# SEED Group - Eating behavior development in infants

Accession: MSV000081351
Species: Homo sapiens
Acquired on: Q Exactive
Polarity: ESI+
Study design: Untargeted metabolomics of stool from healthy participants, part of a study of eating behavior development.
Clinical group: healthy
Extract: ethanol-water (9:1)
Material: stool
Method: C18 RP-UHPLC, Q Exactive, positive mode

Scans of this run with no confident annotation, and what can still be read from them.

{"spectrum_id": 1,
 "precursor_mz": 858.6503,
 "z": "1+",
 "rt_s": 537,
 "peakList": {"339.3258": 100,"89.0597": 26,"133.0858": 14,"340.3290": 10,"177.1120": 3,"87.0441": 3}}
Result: Ion C44H92NO14+, likely [M+NH4]+ of C44H88O14; structure open. (p = 0.88).
Candidates for C44H88O14 [M+NH4]+, with the chance of each: CCCCCCCCCCCCCCCCCCCC(=O)OCCOCCOCCOCCOCCOCCOCCOCCOCCOCCOCCOCCO (in silico) (0.18); CCCCCCCCC=CCCCCCCCCOCCOCCOCCOCCOCCOCCOCCOCCOCCOCCOCCOCCOCCO (in silico) (0.03); other (0.79)
Peak formulas, by exact mass: 339.3258 = C22H43O2+; 89.0597 = C4H9O2+

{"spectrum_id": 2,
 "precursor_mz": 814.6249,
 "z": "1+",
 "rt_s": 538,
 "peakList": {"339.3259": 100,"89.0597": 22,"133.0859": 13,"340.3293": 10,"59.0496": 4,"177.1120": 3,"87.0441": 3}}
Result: Ion C42H88NO13+, likely [M+NH4]+ of C42H84O13; structure open. (p = 0.84).
Candidates for C42H84O13 [M+NH4]+, with the chance of each: CCCCCCCCCCCCCCCCCCCC(=O)OCCOCCOCCOCCOCCOCCOCCOCCOCCOCCOCCO (in silico) (0.19); other (0.81)
Peak formulas, by exact mass: 339.3259 = C22H43O2+; 89.0597 = C4H9O2+; 59.0496 = C3H7O+

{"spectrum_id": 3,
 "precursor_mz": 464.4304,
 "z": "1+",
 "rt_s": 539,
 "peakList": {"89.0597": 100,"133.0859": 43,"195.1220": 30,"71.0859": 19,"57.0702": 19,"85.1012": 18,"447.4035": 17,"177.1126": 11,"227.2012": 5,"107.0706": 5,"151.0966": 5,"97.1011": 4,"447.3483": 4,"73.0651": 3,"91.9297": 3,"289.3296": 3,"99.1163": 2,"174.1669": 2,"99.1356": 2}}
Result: [M+NH4]+ of C26H54O5; a weak lead is 2-[2-[2-(2-octadecoxyethoxy)ethoxy]ethoxy]ethanol, CCCCCCCCCCCCCCCCCCOCCOCCOCCOCCO or something close to it. Likely class: Organooxygen compounds. (p = 0.68).
Candidates for C26H54O5 [M+NH4]+, with the chance of each: 2-[2-[2-(2-octadecoxyethoxy)ethoxy]ethoxy]ethanol, CCCCCCCCCCCCCCCCCCOCCOCCOCCOCCO (0.68); other (0.32)
Peak formulas, by exact mass: 447.4035 = C26H55O5+ (loss of NH3); 227.2012 = C14H27O2+; 195.1220 = C8H19O5+; 151.0966 = C6H15O4+; 107.0706 = C4H11O3+; 97.1011 = C7H13+; 85.1012 = C6H13+; 71.0859 = C5H11+; 57.0702 = C4H9+

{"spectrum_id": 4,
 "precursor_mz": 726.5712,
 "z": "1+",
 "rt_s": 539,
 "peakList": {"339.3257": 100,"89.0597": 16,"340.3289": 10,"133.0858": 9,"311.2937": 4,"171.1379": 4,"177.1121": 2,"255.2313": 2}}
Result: Ion C38H80NO11+, likely [M+NH4]+ of C38H76O11; structure open. (p = 0.75).
Candidates for C38H76O11 [M+NH4]+, with the chance of each: CCCCCCCCC=CCCCCCCCCOCCOCCOCCOCCOCCOCCOCCOCCOCCOCCO (0.23); CCCCCCCCCCCCCCCCCCCC(=O)OCCOCCOCCOCCOCCOCCOCCOCCOCCO (in silico) (0.11); other (0.66)
Peak formulas, by exact mass: 339.3257 = C22H43O2+

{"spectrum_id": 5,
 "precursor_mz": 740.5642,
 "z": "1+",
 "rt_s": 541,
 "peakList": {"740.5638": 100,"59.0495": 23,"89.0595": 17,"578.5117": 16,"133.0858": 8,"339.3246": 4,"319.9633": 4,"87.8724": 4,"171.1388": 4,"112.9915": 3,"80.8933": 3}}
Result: Tentatively the lipid HexCer 34:0;O3 (C40H79NO9, [M+Na]+). This ion alone may not settle the call. (p = 0.59).
Peak formulas, by exact mass: 740.5638 = C40H79NNaO9+ (precursor); 578.5117 = C34H69NNaO4+; 339.3246 = C22H43O2+; 171.1388 = C10H19O2+; 59.0495 = C3H7O+

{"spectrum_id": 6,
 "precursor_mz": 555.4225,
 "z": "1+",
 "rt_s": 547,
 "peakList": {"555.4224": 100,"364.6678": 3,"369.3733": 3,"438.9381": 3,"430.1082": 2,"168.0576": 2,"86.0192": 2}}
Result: Tentative composition C30H60NaO7+. This ion alone may not settle the call.

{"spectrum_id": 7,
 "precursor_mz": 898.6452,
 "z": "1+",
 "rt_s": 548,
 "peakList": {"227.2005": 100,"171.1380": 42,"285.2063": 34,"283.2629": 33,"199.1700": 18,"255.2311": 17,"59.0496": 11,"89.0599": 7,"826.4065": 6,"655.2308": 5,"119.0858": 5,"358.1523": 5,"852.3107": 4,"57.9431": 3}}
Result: Tentative composition C46H92NO15+. (p = 0.68).
Peak formulas, by exact mass: 285.2063 = C16H29O4+; 283.2629 = C18H35O2+; 255.2311 = C16H31O2+; 227.2005 = C14H27O2+; 199.1700 = C12H23O2+; 171.1380 = C10H19O2+; 119.0858 = C9H11+; 89.0599 = C4H9O2+; 59.0496 = C3H7O+

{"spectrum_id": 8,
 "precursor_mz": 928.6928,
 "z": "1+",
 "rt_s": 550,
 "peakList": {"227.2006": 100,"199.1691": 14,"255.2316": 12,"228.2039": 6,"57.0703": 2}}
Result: [M+NH4]+ of C48H94O15; a weak lead is CCCCCCCCCCCC(=O)OCCOCCOCCOCCOCCOCCOCCOCCOCCOCCOCCOCCOC(=O)CCCCCCCCCCC or something close to it. Likely class: Glycerolipids. (p = 0.54).
Candidates for C48H94O15 [M+NH4]+, with the chance of each: CCCCCCCCCCCC(=O)OCCOCCOCCOCCOCCOCCOCCOCCOCCOCCOCCOCCOC(=O)CCCCCCCCCCC (0.54); CCCCCCCCCCCCCC(=O)OCCOCCOCCOCCOCCOCCOCCOCCOCCOCCOCCOCCOC(=O)CCCCCCCCC (in silico) (0.05); other (0.41)
Peak formulas, by exact mass: 255.2316 = C16H31O2+; 227.2006 = C14H27O2+; 199.1691 = C12H23O2+

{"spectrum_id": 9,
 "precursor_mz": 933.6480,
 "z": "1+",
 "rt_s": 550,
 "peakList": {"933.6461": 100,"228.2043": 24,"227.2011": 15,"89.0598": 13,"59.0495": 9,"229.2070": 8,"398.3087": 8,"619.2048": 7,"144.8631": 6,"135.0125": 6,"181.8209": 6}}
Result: Tentative composition C48H94NaO15+.

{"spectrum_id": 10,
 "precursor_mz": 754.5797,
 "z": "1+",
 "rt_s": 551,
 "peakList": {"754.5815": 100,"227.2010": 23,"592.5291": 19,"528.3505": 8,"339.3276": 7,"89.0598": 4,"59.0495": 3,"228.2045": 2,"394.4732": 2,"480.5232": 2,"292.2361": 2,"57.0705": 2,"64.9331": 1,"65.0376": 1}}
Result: Tentatively the lipid HexCer 35:0;O3 (C41H81NO9, [M+Na]+). (p = 0.51).
Peak formulas, by exact mass: 754.5815 = C41H81NNaO9+ (precursor); 528.3505 = C26H51NNaO8+; 227.2010 = C14H27O2+; 65.0376 = C5H5+; 59.0495 = C3H7O+; 57.0705 = C4H9+

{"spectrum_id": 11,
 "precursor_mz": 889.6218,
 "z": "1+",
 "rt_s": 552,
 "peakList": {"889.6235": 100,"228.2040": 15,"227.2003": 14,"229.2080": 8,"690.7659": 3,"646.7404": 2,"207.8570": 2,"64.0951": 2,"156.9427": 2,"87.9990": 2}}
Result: Tentative composition C46H90NaO14+. A better scan would help confirm this.

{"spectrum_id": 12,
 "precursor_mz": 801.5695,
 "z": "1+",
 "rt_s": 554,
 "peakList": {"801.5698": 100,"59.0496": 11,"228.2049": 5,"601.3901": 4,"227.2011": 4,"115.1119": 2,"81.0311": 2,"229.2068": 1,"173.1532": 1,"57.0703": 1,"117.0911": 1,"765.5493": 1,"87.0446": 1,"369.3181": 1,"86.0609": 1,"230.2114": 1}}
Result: [M+Na]+ of C42H82O12; a weak lead is CCCCCCCCCCCCCCCC(=O)OCCOCCOCCOCCOCCOCCOCCOCCOCCOC(=O)CCCCCCC or something close to it. This ion alone may not settle the call. (p = 0.50).
Peak formulas, by exact mass: 801.5698 = C42H82NaO12+ (precursor); 601.3901 = C30H58NaO10+; 227.2011 = C14H27O2+; 173.1532 = C10H21O2+; 117.0911 = C6H13O2+; 115.1119 = C7H15O+; 87.0446 = C4H7O2+; 81.0311 = C3H6NaO+; 59.0496 = C3H7O+; 57.0703 = C4H9+

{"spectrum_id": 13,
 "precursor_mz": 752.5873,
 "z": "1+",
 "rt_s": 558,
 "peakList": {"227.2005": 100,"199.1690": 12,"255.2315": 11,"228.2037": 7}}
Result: [M+NH4]+ of C40H78O11; a weak lead is CCCCCCCCCCCC(=O)OCCOCCOCCOCCOCCOCCOCCOCCOC(=O)CCCCCCCCCCC or something close to it. Likely class: Glycerolipids. (p = 0.52).
Candidates for C40H78O11 [M+NH4]+, with the chance of each: CCCCCCCCCCCC(=O)OCCOCCOCCOCCOCCOCCOCCOCCOC(=O)CCCCCCCCCCC (0.52); CCCCCCCCCCCCCC(=O)OCCOCCOCCOCCOCCOCCOCCOCCOC(=O)CCCCCCCCC (in silico) (0.06); other (0.42)
Peak formulas, by exact mass: 255.2315 = C16H31O2+; 227.2005 = C14H27O2+; 199.1690 = C12H23O2+

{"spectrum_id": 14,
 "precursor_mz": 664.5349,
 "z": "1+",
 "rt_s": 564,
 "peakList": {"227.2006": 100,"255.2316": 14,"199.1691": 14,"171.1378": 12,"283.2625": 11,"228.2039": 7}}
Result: [M+NH4]+ of C36H70O9; a weak lead is CCCCCCCCCCCCCCCC(=O)OCCOCCOCCOCCOCCOCCOC(=O)CCCCCCC or something close to it. Likely class: Fatty Acyls. (p = 0.52).
Candidates for C36H70O9 [M+NH4]+, with the chance of each: CCCCCCCCCCCCCCCC(=O)OCCOCCOCCOCCOCCOCCOC(=O)CCCCCCC (0.29); CCCCCCCCCCCC(=O)OCCOCCOCCOCCOCCOCCOC(=O)CCCCCCCCCCC (0.28); CCCCCCCCCCCCCC(=O)OCCOCCOCCOCCOCCOCCOC(=O)CCCCCCCCC (in silico) (0.04); other (0.39)
Peak formulas, by exact mass: 283.2625 = C18H35O2+; 255.2316 = C16H31O2+; 227.2006 = C14H27O2+; 199.1691 = C12H23O2+; 171.1378 = C10H19O2+

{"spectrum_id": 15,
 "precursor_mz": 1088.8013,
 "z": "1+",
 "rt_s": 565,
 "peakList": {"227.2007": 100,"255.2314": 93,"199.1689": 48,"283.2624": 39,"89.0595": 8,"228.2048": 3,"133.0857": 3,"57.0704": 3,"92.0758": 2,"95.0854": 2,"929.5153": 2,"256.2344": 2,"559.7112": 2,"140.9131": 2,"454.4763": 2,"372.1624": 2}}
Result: Tentative composition C56H114NO18+. (p = 0.58).
Candidates for C56H110O18 [M+NH4]+, with the chance of each: CCCCCCCCCCCCCC(=O)OCCOCCOCCOCCOCCOCCOCCOCCOCCOCCOCCOCCOCCOCCOCCOC(=O)CCCCCCCCCCC (in silico) (0.18); other (0.82)
Peak formulas, by exact mass: 283.2624 = C18H35O2+; 255.2314 = C16H31O2+; 227.2007 = C14H27O2+; 199.1689 = C12H23O2+; 89.0595 = C4H9O2+

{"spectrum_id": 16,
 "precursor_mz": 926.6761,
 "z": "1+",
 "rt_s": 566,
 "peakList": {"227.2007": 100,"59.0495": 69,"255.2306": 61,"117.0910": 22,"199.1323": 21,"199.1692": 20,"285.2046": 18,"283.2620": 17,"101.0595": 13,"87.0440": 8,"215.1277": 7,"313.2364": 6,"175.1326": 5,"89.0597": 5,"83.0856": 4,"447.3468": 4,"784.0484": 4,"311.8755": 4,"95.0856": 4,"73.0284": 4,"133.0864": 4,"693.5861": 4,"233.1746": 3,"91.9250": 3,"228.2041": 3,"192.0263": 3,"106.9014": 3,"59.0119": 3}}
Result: By mass alone: 117.0910 C6H13O2+, 101.0595 C5H9O2+, 89.0597 C4H9O2+, 87.0440 C4H7O2+, 59.0495 C3H7O+.
